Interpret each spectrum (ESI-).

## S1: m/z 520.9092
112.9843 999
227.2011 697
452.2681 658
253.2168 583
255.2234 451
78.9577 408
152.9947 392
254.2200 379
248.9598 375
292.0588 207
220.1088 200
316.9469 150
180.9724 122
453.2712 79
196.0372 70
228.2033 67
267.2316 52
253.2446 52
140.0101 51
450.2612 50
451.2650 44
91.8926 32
Likely inorganic or metal-containing ion. A better scan would help confirm this. The spectrum may be mixed. RT 525 s. Energy setting: 40.

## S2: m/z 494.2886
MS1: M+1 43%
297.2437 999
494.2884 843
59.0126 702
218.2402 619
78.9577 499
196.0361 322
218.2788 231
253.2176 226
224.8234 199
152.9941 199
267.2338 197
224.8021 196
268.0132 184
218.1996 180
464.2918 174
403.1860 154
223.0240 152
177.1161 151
Tentatively the lipid PE 18:0 (C23H46NO8P, [M-H]-). RT 524 s. Energy setting: 40.
Fragment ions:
  59.0126 C2H3O2-
  78.9577 O3P-
  152.9941 C3H6O5P-
  196.0361 C5H11NO5P-
  253.2176 C16H29O2-
  267.2338 C17H31O2-
  494.2884 precursor

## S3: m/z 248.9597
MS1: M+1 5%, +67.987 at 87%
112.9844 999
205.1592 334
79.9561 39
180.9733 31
Ion formula C10H2O6P-; adduct and structure open. May be an in-source fragment. Much of the strong signal is not assigned to this ion. RT 524 s. Energy setting: 40.

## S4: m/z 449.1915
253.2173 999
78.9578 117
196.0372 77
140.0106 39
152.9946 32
Probably LPA 14:0, C17H35O7P, as [M-H+HCOONa]-. Another ion of the same compound would help confirm this. The spectrum may be mixed. RT 518 s. Energy setting: 40.
Fragment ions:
  78.9578 O3P-
  253.2173 C16H29O2- loss of C2H6NaO7P

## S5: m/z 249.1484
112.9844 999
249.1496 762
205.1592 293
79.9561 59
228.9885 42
Ion formula C15H21O3-; adduct and structure open. A better scan would help confirm this. The spectrum may be mixed. RT 523 s. Energy setting: 40.

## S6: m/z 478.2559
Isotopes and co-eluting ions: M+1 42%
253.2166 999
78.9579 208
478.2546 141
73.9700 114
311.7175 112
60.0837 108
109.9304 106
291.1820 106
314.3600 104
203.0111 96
Ion C22H41NO8P-, likely [M-H]- of C22H42NO8P; structure open. A better scan would help confirm this. RT 525 s. Energy setting: 40.
Possible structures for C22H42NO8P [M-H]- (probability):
  0.06 CCCCCCC=CCCCCCCCC(=O)OCCCOP(=O)(O)OCC(N)C(=O)O
  0.03 CCCCCCC=CCCCCCCCC(=O)OCC(O)COP(=O)(O)OCCNC=O (in silico)
  0.03 CCCCCC=CCCCCCCCC(=O)NCCOP(=O)(O)OCC(O)COC(C)=O
  0.03 CCCCC=CCCCCCCCC(=O)NCCOP(=O)(O)OCC(O)COC(=O)CC
  0.85 other
Fragment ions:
  78.9579 O3P-
  253.2166 C16H29O2-
  478.2546 precursor

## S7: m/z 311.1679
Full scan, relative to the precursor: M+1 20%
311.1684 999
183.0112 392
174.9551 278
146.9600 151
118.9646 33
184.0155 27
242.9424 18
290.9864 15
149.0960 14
Ion formula C17H27O3S-; adduct and structure open. A better scan would help confirm this. RT 524 s. Energy setting: 40.

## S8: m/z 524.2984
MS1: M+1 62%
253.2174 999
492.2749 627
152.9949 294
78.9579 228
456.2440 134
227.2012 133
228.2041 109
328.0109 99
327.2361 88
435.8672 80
No annotation. RT 524 s. Energy setting: 40.

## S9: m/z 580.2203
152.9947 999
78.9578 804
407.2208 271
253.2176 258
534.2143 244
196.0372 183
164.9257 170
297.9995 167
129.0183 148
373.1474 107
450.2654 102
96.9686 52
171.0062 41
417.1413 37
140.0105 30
Ranked ion formulas (unconfirmed): C30H35N3O7P-, score 0.25. The spectrum may be mixed. RT 521 s. Energy setting: 40.

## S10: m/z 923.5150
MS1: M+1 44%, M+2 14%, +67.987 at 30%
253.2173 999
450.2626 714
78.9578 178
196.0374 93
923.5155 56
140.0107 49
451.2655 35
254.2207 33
Best ion formula, uncertain: C42H82N2NaO14P2-. Another ion of the same compound would help confirm this. RT 522 s. Energy setting: 40.
Fragment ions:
  78.9578 O3P-
  253.2173 C16H29O2-
  923.5155 precursor

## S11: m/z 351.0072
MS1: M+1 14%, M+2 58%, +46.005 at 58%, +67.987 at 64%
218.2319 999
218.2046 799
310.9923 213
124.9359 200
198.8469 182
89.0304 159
Likely inorganic or metal-containing ion. A better scan would help confirm this. RT 519 s. Energy setting: 40.

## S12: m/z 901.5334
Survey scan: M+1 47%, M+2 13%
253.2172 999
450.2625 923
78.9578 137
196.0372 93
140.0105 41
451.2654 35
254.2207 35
Best ion formula, uncertain: C42H83N2O14P2-. Class: Glycerophospholipids. RT 521 s. Energy setting: 40.
Fragment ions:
  78.9578 O3P-
  140.0105 C2H7NO4P-
  253.2172 C16H29O2-

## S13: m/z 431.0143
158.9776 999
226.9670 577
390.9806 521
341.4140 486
Likely inorganic or metal-containing ion. The spectrum may be mixed. RT 518 s. Energy setting: 40.

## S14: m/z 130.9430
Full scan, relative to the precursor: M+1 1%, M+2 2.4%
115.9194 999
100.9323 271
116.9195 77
Likely inorganic or metal-containing ion. RT 522 s. Energy setting: 40.

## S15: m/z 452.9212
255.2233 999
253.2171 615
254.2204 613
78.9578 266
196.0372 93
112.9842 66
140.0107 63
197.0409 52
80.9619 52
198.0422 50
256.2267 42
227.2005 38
Likely inorganic or metal-containing ion. A better scan would help confirm this. The spectrum may be mixed. RT 521 s. Energy setting: 40.

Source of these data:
Sample origin: Edwardsiella tarda
Instrument: Agilent 6470A
Sample metadata: material: Bacterial cells; time: 5 h; strain: ATCC 15947; treatment: exogenous L-arginine; medium: M9 minimal medium; sample source: Wild-type
Dataset: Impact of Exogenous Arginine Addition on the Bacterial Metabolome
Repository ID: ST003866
